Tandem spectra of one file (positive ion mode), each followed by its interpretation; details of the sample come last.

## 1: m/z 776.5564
184.073   1.00 / 776.560   0.29 "precursor" / 773.521   0.18 / 773.621   0.18 / 343.196   0.17 / 774.611   0.15 / 361.284   0.15 "C20H42O3P+" / 772.621   0.12 / 773.578   0.12 / 392.289   0.12 "C20H43NO4P+" / 774.006   0.10 / 386.276   0.09 / 772.543   0.09 / 185.080   0.08 "C9H13O4+" / 146.984   0.08 "C4H4O4P+" / 306.259   0.07 / 385.266   0.07 / 305.240   0.06 / 203.185   0.06 / 417.297   0.06 "C26H41O4+" / 166.060   0.06 / 774.968   0.06 / 416.292   0.06 / 508.288   0.05 / 361.193   0.05 / 145.106   0.04 / 635.528   0.04
Best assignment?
Best ion formula, uncertain: C45H79NO7P+. It comes off at 11.3 min.

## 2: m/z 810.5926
184.073   1.00 / 808.577   0.37 / 810.591   0.29 "precursor" / 146.981   0.26 / 807.577   0.11 / 625.506   0.09 / 625.496   0.07 / 603.539   0.07 "C39H71O4+" / 124.999   0.07 "C2H6O4P+" / 806.551   0.06 / 111.107   0.06 / 185.075   0.05 / 625.451   0.05 / 604.568   0.05 "C39H74NO3+" / 262.040   0.04 / 807.481   0.04 / 627.519   0.04 / 749.494   0.04 / 208.001   0.04 / 467.227   0.04 / 752.522   0.03 / 605.523   0.03 / 604.485   0.03 / 626.501   0.03
What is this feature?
C46H85NO8P+; most likely C46H84NO8P as [M+H]+. No structure assigned. Likely class: Glycerophospholipids. A better scan would help confirm this. (p = 0.87). It comes off at 11.2 min.

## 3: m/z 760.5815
184.073   1.00 / 760.585   0.39 "precursor" / 756.554   0.13 / 185.078   0.12 / 124.998   0.08 "C2H6O4P+" / 758.557   0.07 / 164.007   0.07 / 757.537   0.07 / 621.472   0.06 / 120.967   0.06 "C2H2O4P+" / 145.990   0.05 / 146.983   0.05 "C4H4O4P+" / 573.487   0.05 / 729.531   0.04 / 599.474   0.04 / 730.495   0.04 / 133.103   0.03
Identity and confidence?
Probably PC 34:1, C42H82NO8P, as [M+H]+. (p = 0.80). It comes off at 12.3 min.

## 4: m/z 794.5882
184.073   1.00 / 146.981   0.32 / 794.594   0.25 "precursor" / 792.585   0.16 / 185.072   0.14 / 791.576   0.14 / 124.995   0.13 / 782.581   0.12 / 792.525   0.11 / 790.570   0.08 / 791.529   0.08 / 783.524   0.07 / 186.131   0.07 / 339.270   0.06 "C24H35O+" / 606.565   0.06 / 148.980   0.06 / 605.554   0.06 "C39H73O4+" / 655.516   0.05 / 791.479   0.05 / 625.505   0.04 "C37H69O7+" / 724.440   0.04 / 607.559   0.04 / 787.490   0.04
Which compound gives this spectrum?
Best ion formula, uncertain: C42H85NO10P+. (p = 0.56). It comes off at 11.7 min.

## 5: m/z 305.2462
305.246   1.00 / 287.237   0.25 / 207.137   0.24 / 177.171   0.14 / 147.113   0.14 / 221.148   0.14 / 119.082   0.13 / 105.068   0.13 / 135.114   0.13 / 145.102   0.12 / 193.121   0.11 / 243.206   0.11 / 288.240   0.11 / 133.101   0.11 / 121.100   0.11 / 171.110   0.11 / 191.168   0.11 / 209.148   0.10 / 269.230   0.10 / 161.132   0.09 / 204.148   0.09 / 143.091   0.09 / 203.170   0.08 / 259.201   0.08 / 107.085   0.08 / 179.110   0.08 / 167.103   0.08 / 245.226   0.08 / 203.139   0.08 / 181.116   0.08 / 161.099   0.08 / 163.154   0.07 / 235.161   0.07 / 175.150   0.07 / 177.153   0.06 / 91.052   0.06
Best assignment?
Ion formula C20H33O2+; adduct and structure open. It comes off at 11.3 min.

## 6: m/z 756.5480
184.074   1.00 / 756.556   0.22 "precursor" / 146.986   0.12 / 754.505   0.07 / 125.000   0.07 "C2H6O4P+" / 551.499   0.07 / 166.061   0.06 "C5H13NO3P+" / 104.105   0.05 "C5H14NO+" / 725.564   0.05 / 726.541   0.04 "C41H77NO7P+" / 542.499   0.04 / 753.533   0.03
Best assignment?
C42H79NO8P+; most likely C42H78NO8P as [M+H]+. No structure assigned. Likely class: Glycerophospholipids. (p = 0.93). It comes off at 10.6 min.

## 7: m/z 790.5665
184.073   1.00 / 790.560   0.20 / 787.604   0.14 / 185.077   0.13 / 786.600   0.12 / 788.611   0.11 / 146.983   0.10 "C4H4O4P+" / 125.002   0.06 / 731.483   0.03
What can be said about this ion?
C46H81NO7P+; most likely C46H80NO7P as [M+H]+. No structure assigned. (p = 0.86). It comes off at 12.0 min.

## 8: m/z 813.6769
184.073   1.00 / 813.673   0.21 / 810.569   0.19 / 811.601   0.18 / 809.584   0.14 / 811.574   0.13 / 185.068   0.10 "C4H14N2O4P+" / 146.983   0.09 "C4H4O4P+" / 627.539   0.07 / 207.990   0.05 / 125.002   0.04 / 630.495   0.04 / 186.075   0.04 / 647.507   0.04 / 625.515   0.03
What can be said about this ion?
C47H94N2O6P+; most likely C47H93N2O6P as [M+H]+. No structure assigned. Likely class: Sphingolipids. (p = 0.89). It comes off at 11.8 min.

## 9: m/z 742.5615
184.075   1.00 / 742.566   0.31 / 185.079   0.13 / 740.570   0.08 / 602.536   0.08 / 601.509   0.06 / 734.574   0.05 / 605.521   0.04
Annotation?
Candidate ion formulas, none certain: C45H76NO7+, score 0.08. It comes off at 11.7 min.

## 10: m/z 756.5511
184.074   1.00 / 756.545   0.44 "precursor" / 146.982   0.15 / 125.000   0.14 "C2H6O4P+" / 754.558   0.06 / 570.529   0.05 / 613.472   0.05 / 613.526   0.05 / 551.514   0.05 "C39H67O+" / 753.630   0.05 / 98.983   0.04 "H4O4P+" / 726.544   0.04 / 478.318   0.04
What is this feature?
C42H79NO8P+; most likely C42H78NO8P as [M+H]+. No structure assigned. Likely class: Glycerophospholipids. (p = 0.93). It comes off at 11.1 min.

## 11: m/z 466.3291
466.328   1.00 "precursor" / 294.314   0.35 "C20H40N+" / 312.325   0.22 "C20H42NO+" / 295.314   0.13 / 296.332   0.08 "C20H42N+" / 425.300   0.08 "C21H46O6P+" / 448.302   0.08 / 463.287   0.06 / 371.757   0.06 / 450.334   0.06 / 343.192   0.05 / 98.991   0.05 / 424.283   0.05 "C20H43NO6P+" / 198.960   0.05 / 325.288   0.05 / 198.047   0.04 / 449.310   0.04 / 423.287   0.04 "C21H44O6P+" / 380.272   0.04 / 392.290   0.04 "C20H43NO4P+" / 155.013   0.04 / 434.948   0.03 / 426.253   0.03 / 392.809   0.03
Best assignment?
Best ion formula, uncertain: C23H49NO6P+. Likely class: Glycerophospholipids. (p = 0.86). It comes off at 10.3 min.

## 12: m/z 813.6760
184.073   1.00 / 810.585   0.25 / 811.594   0.18 / 813.679   0.14 "precursor" / 809.594   0.14 / 146.978   0.12 / 185.077   0.10 / 125.003   0.09 / 186.084   0.07 / 627.514   0.05 "C37H72O5P+" / 627.474   0.03 / 629.448   0.03 / 622.477   0.03 / 98.987   0.03 / 633.526   0.03
Identity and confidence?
C47H94N2O6P+; most likely C47H93N2O6P as [M+H]+. No structure assigned. Likely class: Sphingolipids. (p = 0.89). It comes off at 12.1 min.

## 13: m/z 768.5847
184.074   1.00 / 768.589   0.23 "precursor" / 185.077   0.06 / 146.982   0.05 / 124.999   0.04 "C2H6O4P+" / 766.565   0.03
Which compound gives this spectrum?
Ion formula C44H83NO7P+; adduct and structure open. Likely class: Glycerophospholipids. (p = 0.96). It comes off at 11.9 min.

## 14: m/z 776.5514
184.071   1.00 / 774.602   0.33 / 773.560   0.19 / 773.609   0.15 / 774.035   0.11 / 393.305   0.10 / 185.077   0.10 / 772.572   0.10 / 392.291   0.09 / 774.498   0.09 / 385.270   0.09 / 146.978   0.09 / 117.063   0.09 / 772.616   0.08 / 124.990   0.07 / 416.289   0.07 "C22H43NO4P+" / 361.257   0.07 / 223.117   0.07 / 161.127   0.07 / 637.510   0.05 / 773.490   0.05 / 757.509   0.05 / 484.272   0.05
What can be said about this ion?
Best ion formula, uncertain: C45H79NO7P+. It comes off at 11.4 min.

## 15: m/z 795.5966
184.072   1.00 / 146.979   0.15 / 792.541   0.08 / 792.596   0.08 / 185.079   0.08 "C9H13O4+" / 791.582   0.07 / 186.087   0.07 "C5H17NO4P+" / 728.517   0.06 / 653.539   0.05 / 782.537   0.05 / 98.985   0.04 "H4O4P+" / 124.997   0.04 "C4HN2O3+" / 782.576   0.04 / 793.540   0.04 / 195.007   0.04 / 793.483   0.04 / 612.428   0.04 / 656.458   0.03 / 621.473   0.03 / 783.562   0.03
Best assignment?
Best ion formula, uncertain: C45H84N2O7P+. (p = 0.56). It comes off at 12.0 min.

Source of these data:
Study organism: Mus musculus
Acquired on: maXis 4G
Material: lung tissue
Clinical group: diseased lung
Dataset: Subset of metabolome from diseased human lung for protocol example
